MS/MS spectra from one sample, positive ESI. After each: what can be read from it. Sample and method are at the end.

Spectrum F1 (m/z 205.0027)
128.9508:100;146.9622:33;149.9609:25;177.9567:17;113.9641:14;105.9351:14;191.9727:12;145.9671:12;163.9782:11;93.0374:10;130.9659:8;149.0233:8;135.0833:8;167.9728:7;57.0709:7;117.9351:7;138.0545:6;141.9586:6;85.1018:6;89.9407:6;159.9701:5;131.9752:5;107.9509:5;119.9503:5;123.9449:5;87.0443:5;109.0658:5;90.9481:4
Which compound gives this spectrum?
Likely inorganic or metal-containing ion. It comes off at 698 s. Energy setting: 30.

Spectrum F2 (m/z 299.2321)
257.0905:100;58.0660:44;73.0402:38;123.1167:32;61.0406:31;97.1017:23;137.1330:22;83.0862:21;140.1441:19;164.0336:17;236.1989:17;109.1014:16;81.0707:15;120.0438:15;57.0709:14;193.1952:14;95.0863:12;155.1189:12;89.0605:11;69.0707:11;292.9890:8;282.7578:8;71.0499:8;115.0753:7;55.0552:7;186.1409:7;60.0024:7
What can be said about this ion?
Low-mass fragments fit 155.1189 C8H15N2O+, 140.1441 C9H18N+, 137.1330 C10H17+, 123.1167 C9H15+, 115.0753 C6H11O2+, 109.1014 C8H13+, 97.1017 C7H13+, 95.0863 C7H11+, 89.0605 C4H9O2+, 83.0862 C6H11+, 81.0707 C6H9+, 73.0402 C2H5N2O+, 71.0499 C4H7O+, 69.0707 C5H9+. No formula scored well. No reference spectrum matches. It comes off at 698 s. Energy setting: 30.

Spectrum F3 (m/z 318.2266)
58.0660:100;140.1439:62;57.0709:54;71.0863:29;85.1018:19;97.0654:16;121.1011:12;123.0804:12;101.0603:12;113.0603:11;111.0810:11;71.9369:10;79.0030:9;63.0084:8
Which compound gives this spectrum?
Ion formula probably C16H32NO5+. It comes off at 698 s. Energy setting: 30.
Assigned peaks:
  140.1439 C9H18N+
  123.0804 C8H11O+
  121.1011 C9H13+
  113.0603 C6H9O2+
  111.0810 C7H11O+
  101.0603 C5H9O2+
  97.0654 C6H9O+
  85.1018 C6H13+
  79.0030 CH3O4+
  71.0863 C5H11+
  63.0084 CH3O3+
  58.0660 C3H8N+
  57.0709 C4H9+

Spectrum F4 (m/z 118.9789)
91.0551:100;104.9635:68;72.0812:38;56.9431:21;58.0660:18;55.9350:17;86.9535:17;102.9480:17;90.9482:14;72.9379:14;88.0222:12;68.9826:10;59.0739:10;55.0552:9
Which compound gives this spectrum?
Likely inorganic or metal-containing ion. This scan alone may not settle the call. It comes off at 699 s. Energy setting: 30.

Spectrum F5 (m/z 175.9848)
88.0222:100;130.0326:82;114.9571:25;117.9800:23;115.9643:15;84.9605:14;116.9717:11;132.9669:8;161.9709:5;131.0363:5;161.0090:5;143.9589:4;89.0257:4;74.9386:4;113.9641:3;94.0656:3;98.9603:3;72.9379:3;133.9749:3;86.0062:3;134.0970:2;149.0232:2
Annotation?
Likely inorganic or metal-containing ion. This scan alone may not settle the call. It comes off at 699 s. Energy setting: 30.

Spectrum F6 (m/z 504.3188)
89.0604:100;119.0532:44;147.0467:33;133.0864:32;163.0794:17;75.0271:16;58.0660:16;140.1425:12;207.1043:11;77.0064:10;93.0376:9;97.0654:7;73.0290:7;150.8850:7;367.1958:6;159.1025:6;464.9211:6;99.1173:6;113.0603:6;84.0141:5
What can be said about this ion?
Low-mass fragments fit 159.1025 C8H15O3+, 133.0864 C6H13O3+, 113.0603 C6H9O2+, 99.1173 C7H15+, 97.0654 C6H9O+, 89.0604 C4H9O2+, 73.0290 C3H5O2+. No formula scored well. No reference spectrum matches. It comes off at 700 s. Energy setting: 30.

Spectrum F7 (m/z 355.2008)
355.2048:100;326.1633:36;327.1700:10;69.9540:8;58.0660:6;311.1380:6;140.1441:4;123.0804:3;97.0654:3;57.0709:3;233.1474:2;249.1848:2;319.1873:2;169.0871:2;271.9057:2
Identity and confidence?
Ion formula probably C21H27N2O3+. It comes off at 700 s. Energy setting: 30.
Assigned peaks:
  355.2048 precursor
  326.1633 C19H22N2O3+•
  169.0871 C9H13O3+
  140.1441 C9H18N+
  123.0804 C8H11O+
  97.0654 C6H9O+
  58.0660 C3H8N+
  57.0709 C4H9+

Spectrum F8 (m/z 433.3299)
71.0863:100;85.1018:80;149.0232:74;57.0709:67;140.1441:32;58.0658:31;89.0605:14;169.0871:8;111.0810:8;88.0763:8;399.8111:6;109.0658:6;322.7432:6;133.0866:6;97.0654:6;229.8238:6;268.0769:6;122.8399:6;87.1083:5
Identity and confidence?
Tentatively CCCCCCCCCCOC(=O)c1ccccc1C(=O)OCCC(C)CC(C)(C)C or a related isomer (C27H44O4, [M+H]+). Likely class: Benzene and substituted derivatives. It comes off at 700 s. Energy setting: 30.
Assigned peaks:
  169.0871 C9H13O3+
  149.0232 C8H5O3+
  111.0810 C7H11O+
  109.0658 C7H9O+
  97.0654 C6H9O+
  85.1018 C6H13+
  71.0863 C5H11+
  57.0709 C4H9+

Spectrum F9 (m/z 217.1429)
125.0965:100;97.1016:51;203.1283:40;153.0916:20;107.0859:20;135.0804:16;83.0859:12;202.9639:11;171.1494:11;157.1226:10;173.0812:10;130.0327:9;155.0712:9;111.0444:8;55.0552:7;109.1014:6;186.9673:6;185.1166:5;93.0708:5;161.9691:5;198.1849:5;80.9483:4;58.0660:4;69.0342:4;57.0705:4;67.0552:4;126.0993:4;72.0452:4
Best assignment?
Tentatively Dimethyl azelate, COC(=O)CCCCCCCC(=O)OC or a related isomer (C11H20O4, [M+H]+). Likely class: Fatty Acyls. It comes off at 701 s. Energy setting: 30.
Assigned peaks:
  203.1283 C10H19O4+
  173.0812 C8H13O4+
  157.1226 C9H17O2+
  155.0712 C8H11O3+
  153.0916 C9H13O2+
  135.0804 C9H11O+
  125.0965 C8H13O+
  111.0444 C6H7O2+
  109.1014 C8H13+
  107.0859 C8H11+
  97.1016 C7H13+
  93.0708 C7H9+
  83.0859 C6H11+
  69.0342 C4H5O+
  55.0552 C4H7+
Structure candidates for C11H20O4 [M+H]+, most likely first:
  Dimethyl azelate, COC(=O)CCCCCCCC(=O)OC 39%
  10-Methoxy-10-oxodecanoic acid, COC(=O)CCCCCCCCC(=O)O 4%
  other 57%

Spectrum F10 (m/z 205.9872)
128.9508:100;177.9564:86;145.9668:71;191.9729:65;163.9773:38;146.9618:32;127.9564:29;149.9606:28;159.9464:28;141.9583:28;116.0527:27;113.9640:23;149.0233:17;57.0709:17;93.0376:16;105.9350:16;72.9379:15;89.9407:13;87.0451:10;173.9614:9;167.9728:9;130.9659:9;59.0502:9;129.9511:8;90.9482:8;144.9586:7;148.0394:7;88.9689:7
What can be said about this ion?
Likely inorganic or metal-containing ion. It comes off at 702 s. Energy setting: 30.

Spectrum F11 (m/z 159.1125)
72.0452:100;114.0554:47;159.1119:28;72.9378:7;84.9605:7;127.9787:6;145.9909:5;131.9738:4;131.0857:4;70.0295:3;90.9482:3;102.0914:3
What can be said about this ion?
[M+H]+ of C7H14N2O2; best candidate, uncertain: N,N-dimethylmorpholine-4-carboxamide, CN(C)C(=O)N1CCOCC1. It comes off at 702 s. Energy setting: 30.
Assigned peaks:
  159.1119 precursor
  114.0554 C5H8NO2+
  72.0452 C3H6NO+
Structure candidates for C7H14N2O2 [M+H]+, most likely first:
  N,N-dimethylmorpholine-4-carboxamide, CN(C)C(=O)N1CCOCC1 55%
  other 45%

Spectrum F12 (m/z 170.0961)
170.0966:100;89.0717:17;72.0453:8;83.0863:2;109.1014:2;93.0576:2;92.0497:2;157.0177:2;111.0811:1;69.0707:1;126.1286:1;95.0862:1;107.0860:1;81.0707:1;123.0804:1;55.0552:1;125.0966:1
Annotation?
The ion is C12H12N+. It comes off at 703 s. Energy setting: 30.

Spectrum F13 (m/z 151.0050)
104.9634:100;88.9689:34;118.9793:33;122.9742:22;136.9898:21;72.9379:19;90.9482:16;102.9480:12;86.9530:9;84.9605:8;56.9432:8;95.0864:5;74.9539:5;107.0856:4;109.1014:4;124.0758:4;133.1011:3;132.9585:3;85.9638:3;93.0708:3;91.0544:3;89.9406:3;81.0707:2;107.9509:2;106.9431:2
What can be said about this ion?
Likely inorganic or metal-containing ion. It comes off at 703 s. Energy setting: 30.

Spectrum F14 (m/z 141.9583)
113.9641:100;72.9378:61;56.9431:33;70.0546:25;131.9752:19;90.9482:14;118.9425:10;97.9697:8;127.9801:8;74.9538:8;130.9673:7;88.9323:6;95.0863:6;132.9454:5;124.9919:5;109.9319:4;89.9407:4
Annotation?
Likely inorganic or metal-containing ion. It comes off at 703 s. Energy setting: 30.

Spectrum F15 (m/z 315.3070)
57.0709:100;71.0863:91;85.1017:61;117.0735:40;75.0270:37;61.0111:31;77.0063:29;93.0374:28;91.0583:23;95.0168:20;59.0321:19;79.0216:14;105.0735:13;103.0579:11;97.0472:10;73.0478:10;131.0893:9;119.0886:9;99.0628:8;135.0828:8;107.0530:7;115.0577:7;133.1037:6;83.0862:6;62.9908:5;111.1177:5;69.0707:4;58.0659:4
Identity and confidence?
Low-mass fragments fit 85.1017 C6H13+, 83.0862 C6H11+, 71.0863 C5H11+. No formula scored well. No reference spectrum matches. It comes off at 704 s. Energy setting: 30.

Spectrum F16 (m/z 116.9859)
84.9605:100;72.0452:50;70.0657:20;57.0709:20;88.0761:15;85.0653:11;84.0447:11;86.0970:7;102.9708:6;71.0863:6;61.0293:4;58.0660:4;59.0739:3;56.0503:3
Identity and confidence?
Precursor loses CH4O to 84.9605. No formula scored well. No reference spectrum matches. It comes off at 705 s. Energy setting: 30.

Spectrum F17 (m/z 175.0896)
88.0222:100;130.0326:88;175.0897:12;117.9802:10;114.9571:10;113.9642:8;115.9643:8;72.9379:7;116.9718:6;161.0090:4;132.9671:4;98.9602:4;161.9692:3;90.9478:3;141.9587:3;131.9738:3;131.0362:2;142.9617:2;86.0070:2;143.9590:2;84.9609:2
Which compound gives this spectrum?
C7H15N2OS+; most likely C7H14N2OS as [M+H]+. No structure assigned. It comes off at 705 s. Energy setting: 30.
Assigned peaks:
  175.0897 precursor
  130.0326 C5H8NOS+
  88.0222 C3H6NS+
Structure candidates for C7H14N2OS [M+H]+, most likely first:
  N,N-dimethylmorpholine-4-carbothioamide, CN(C)C(=S)N1CCOCC1 36%
  other 64%

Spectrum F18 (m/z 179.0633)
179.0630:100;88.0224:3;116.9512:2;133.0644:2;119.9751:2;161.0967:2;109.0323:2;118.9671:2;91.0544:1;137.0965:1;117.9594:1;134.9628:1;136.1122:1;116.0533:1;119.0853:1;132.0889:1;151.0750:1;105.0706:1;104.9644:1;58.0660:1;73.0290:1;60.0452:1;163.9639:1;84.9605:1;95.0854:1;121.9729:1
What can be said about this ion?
Low-mass fragments fit 105.0706 C8H9+, 91.0544 C7H7+. No formula scored well. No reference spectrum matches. It comes off at 705 s. Energy setting: 30.

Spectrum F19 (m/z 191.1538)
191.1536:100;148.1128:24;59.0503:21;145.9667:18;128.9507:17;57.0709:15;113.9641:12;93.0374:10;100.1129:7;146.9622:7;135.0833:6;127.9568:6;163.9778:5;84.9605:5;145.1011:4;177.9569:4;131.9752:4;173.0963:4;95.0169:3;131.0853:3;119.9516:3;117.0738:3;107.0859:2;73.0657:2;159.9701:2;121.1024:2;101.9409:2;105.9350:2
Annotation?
Low-mass fragments fit 148.1128 C10H14N+, 145.1011 C11H13+, 107.0859 C8H11+, 100.1129 C6H14N+. No formula scored well. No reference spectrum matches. It comes off at 705 s. Energy setting: 30.

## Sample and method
Source: Homo sapiens
Acquired on: Agilent 6545 QTOF
Extract: 80% methanol
Strain: MDA-MB-231
Material: breast cancer cells
Genotype: KDM2B knockdown (shKDM2B)
Sample: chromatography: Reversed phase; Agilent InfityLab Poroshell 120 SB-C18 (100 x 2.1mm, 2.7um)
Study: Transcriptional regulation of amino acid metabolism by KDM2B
